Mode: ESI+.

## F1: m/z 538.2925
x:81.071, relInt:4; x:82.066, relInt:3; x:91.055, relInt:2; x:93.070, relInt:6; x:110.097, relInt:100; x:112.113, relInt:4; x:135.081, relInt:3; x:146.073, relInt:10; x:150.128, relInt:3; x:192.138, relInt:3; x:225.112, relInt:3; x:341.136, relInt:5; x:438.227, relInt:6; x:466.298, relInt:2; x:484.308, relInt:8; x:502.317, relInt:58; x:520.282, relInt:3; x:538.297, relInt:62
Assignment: Neutral losses: HCl to 502.317. Low-mass fragments fit 110.097 C7H12N+, 93.070 C7H9+. Eluted at 7.8 min.

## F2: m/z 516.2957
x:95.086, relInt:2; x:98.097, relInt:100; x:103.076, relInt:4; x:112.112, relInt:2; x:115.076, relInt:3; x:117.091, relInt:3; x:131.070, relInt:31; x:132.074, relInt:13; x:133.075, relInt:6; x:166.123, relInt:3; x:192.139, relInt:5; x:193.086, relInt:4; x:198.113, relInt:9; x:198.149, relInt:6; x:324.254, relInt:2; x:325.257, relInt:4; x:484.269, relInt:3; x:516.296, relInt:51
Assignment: Low-mass fragments fit 131.070 C6H11O3+, 98.097 C6H12N+. Candidate ion formulas, none certain: C29H42NO7+ 0.60. Eluted at 7.8 min.

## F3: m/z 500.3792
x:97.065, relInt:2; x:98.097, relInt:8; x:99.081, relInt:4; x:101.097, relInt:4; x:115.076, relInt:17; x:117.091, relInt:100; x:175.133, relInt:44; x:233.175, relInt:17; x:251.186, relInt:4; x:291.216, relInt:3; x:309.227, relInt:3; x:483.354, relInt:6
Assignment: Likely PPG (8), CC(O)COC(C)COC(C)COC(C)COC(C)COC(C)COC(C)COC(C)CO (C24H50O9, [M+NH4]+). Class: Organooxygen compounds. Eluted at 7.8 min.
Ranked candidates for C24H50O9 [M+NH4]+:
0.77 PPG (8), CC(O)COC(C)COC(C)COC(C)COC(C)COC(C)COC(C)COC(C)CO
0.05 OCCCOCCCOCCCOCCCOCCCOCCCOCCCOCCCO
0.04 CC(O)COC(C)COC(C)COC(C)COCC(C)OCC(C)OCC(C)OCC(C)O
0.14 not listed

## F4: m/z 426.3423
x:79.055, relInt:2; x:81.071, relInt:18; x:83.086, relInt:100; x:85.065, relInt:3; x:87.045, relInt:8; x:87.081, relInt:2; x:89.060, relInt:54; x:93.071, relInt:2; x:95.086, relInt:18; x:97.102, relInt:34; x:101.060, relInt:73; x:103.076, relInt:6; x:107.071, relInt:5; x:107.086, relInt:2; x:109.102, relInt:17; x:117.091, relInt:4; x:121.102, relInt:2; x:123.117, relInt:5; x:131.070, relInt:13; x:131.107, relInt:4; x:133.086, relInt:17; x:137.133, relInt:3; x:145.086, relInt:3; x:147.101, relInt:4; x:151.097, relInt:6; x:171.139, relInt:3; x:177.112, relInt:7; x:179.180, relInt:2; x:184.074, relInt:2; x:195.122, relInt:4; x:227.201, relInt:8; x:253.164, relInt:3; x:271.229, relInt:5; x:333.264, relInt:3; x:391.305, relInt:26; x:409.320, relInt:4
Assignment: Neutral losses: H2O + NH3 to 391.305. C21H48NO7+; most likely C21H44O7 as [M+NH4]+. No structure assigned. Eluted at 7.9 min.

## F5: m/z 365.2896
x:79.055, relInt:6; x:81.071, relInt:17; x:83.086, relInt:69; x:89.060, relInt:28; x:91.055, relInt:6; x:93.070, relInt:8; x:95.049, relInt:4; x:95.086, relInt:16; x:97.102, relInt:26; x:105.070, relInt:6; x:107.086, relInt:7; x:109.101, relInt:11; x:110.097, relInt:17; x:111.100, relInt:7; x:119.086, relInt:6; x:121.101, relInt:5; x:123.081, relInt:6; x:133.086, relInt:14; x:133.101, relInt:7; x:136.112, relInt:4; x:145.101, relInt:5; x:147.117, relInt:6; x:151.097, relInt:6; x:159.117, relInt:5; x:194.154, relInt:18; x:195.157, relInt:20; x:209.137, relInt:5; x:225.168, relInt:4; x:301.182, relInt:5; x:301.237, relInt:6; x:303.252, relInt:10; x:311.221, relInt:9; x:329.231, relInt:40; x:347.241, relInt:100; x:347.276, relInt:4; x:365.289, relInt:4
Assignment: C19H41O6+; most likely C19H40O6 as [M+H]+. No structure assigned. Eluted at 7.9 min.

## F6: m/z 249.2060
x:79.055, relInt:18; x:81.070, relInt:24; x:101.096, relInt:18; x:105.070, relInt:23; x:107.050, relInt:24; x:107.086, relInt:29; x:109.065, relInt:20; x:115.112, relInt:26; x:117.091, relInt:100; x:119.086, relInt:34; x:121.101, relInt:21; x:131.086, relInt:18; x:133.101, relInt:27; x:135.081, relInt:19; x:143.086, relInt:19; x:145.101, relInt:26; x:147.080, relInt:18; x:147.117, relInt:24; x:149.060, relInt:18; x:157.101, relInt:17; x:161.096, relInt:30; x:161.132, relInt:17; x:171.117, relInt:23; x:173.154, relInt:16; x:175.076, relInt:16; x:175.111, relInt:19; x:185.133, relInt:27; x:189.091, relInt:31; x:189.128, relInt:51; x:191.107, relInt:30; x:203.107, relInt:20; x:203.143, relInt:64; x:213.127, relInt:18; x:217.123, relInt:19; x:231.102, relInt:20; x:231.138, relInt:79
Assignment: Ion formula probably C13H29O4+. This scan alone may not settle the call. Eluted at 7.9 min.

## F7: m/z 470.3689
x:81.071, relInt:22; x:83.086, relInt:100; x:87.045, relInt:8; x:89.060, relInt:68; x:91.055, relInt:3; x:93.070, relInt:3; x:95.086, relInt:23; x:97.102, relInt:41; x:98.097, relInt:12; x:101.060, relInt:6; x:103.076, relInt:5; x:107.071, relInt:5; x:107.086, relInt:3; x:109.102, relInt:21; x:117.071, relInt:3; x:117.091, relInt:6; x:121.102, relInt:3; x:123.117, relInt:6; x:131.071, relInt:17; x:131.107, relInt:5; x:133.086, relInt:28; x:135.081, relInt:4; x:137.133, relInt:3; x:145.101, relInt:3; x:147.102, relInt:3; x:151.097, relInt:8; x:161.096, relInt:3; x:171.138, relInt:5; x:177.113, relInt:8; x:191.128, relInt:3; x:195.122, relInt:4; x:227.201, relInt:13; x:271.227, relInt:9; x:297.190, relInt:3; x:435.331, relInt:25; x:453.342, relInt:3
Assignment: C23H52NO8+; most likely C23H48O8 as [M+NH4]+. No structure assigned. Eluted at 7.9 min.

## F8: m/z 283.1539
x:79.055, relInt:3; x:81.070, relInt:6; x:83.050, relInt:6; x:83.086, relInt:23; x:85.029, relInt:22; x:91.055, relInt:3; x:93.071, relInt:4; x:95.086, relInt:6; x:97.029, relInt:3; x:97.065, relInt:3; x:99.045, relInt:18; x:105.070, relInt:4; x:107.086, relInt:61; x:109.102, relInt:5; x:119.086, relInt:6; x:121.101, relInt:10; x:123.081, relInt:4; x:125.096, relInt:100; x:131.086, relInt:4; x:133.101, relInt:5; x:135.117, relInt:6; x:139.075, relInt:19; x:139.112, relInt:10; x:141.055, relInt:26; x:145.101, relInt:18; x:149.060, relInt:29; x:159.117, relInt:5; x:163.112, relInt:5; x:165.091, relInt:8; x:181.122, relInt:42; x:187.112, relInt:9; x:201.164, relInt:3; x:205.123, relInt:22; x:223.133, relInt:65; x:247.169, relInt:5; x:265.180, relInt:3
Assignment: Neutral losses: C2H4O2 to 223.133. C15H23O5+; most likely C15H22O5 as [M+H]+. No structure assigned. Eluted at 7.9 min.

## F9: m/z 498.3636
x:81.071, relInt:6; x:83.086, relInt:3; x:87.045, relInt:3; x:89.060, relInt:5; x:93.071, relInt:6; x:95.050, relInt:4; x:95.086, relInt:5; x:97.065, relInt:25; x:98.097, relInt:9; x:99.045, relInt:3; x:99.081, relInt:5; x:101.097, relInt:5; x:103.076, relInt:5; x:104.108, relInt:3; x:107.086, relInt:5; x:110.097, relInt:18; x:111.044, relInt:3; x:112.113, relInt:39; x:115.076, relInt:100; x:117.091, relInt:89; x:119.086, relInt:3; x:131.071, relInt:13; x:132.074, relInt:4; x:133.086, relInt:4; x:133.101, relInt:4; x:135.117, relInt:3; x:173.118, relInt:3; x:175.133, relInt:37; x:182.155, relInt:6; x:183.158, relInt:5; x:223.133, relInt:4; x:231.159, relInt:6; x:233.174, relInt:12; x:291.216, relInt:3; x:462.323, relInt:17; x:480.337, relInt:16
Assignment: Ion formula probably C24H52NO9+. This scan alone may not settle the call. Eluted at 8.0 min.

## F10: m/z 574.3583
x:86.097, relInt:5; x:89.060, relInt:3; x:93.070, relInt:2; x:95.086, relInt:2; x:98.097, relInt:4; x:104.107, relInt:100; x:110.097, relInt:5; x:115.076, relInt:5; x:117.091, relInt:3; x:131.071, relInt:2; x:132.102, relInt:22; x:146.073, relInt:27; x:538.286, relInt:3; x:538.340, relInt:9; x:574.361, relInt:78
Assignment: Low-mass fragments fit 132.102 C6H14NO2+, 110.097 C7H12N+, 104.107 C5H14NO+. Commonly read as 104.107 (choline), though other structures fit. Candidate ion formulas, none certain: C29H52NO10+ 0.75. Eluted at 8.0 min.

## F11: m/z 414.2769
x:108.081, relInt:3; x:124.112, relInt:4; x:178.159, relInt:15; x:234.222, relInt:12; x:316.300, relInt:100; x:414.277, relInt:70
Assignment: Neutral losses: H3PO4 to 316.300. Ion formula probably C22H41NO4P+. Eluted at 8.0 min.

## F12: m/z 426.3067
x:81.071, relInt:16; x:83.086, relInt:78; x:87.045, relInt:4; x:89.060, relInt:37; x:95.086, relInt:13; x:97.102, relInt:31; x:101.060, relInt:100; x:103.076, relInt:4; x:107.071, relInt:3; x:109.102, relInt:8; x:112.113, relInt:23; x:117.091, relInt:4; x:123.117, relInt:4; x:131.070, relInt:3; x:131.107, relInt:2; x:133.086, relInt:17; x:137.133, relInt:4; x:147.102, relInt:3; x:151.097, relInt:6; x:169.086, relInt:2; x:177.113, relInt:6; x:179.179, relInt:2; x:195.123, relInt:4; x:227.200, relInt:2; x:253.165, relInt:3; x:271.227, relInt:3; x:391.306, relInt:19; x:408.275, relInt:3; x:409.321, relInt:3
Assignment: Ion formula probably C20H44NO8+. The call may need more than this one scan. Eluted at 8.0 min.

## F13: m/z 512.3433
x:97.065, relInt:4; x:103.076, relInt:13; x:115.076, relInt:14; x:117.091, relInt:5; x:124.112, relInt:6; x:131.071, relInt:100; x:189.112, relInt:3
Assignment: Ion formula probably C24H50NO10+. Eluted at 8.0 min.

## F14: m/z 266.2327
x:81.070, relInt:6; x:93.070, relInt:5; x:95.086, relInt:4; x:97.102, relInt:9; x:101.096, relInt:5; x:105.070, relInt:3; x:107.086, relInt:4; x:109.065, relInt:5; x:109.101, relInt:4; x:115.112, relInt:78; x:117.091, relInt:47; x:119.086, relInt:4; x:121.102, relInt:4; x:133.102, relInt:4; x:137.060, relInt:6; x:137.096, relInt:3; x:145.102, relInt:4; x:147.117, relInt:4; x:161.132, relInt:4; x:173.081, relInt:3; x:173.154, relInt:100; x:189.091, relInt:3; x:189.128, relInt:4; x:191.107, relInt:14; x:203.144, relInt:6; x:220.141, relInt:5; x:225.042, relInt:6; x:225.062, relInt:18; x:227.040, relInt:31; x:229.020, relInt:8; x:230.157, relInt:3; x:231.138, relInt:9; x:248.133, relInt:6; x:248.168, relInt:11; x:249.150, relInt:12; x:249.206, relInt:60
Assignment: Neutral losses: NH3 to 249.206. [M+NH4]+ of C13H28O4; a weak lead is Tri(propylene glycol) butyl ether, CCCCOCC(C)OCC(C)OCC(C)O or something close to it. Class: Organooxygen compounds. Eluted at 8.0 min.
Ranked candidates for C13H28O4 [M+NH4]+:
0.07 Tri(propylene glycol) butyl ether, CCCCOCC(C)OCC(C)OCC(C)O
0.05 3-[3-(3-butoxypropoxy)propoxy]propan-1-ol, CCCCOCCCOCCCOCCCO
0.88 not listed

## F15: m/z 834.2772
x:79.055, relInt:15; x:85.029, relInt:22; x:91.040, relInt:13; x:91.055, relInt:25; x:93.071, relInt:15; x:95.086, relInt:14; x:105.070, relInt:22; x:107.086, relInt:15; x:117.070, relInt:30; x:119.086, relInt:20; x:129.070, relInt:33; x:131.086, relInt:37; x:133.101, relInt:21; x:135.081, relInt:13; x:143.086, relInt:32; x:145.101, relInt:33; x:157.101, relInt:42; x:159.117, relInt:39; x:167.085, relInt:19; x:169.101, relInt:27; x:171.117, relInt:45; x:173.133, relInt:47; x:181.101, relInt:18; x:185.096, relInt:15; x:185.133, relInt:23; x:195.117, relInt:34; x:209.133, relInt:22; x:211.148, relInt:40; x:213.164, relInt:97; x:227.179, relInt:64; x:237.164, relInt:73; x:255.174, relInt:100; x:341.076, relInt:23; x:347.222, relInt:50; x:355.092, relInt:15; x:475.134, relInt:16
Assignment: Low-mass fragments fit 173.133 C13H17+, 171.117 C13H15+, 157.101 C12H13+. Eluted at 8.0 min.

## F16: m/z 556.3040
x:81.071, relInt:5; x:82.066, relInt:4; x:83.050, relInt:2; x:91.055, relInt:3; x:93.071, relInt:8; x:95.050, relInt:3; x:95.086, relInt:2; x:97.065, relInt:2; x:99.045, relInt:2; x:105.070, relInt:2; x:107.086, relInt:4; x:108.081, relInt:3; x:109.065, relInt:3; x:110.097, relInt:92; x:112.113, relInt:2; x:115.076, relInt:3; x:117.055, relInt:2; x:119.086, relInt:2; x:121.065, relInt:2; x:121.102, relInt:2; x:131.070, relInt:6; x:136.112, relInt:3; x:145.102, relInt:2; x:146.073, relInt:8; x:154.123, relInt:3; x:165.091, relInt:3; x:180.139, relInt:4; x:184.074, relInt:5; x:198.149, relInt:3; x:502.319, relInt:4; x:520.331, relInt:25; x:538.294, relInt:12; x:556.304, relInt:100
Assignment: Neutral losses: H2O to 538.294. Low-mass fragments fit 131.070 C6H11O3+, 110.097 C7H12N+, 93.071 C7H9+. Eluted at 8.1 min.

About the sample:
Source given for the study: environmental samples
Instrument: Q Exactive
Preparation in this study: Seawater dissolved organic matter extracted on PPL solid-phase cartridges; analysed by LC-MS/MS on a Q Exactive.
Sample: material: seawater dissolved organic matter (PPL extract); extract: PPL solid phase extraction; setting: coastal survey (SMART)
Study: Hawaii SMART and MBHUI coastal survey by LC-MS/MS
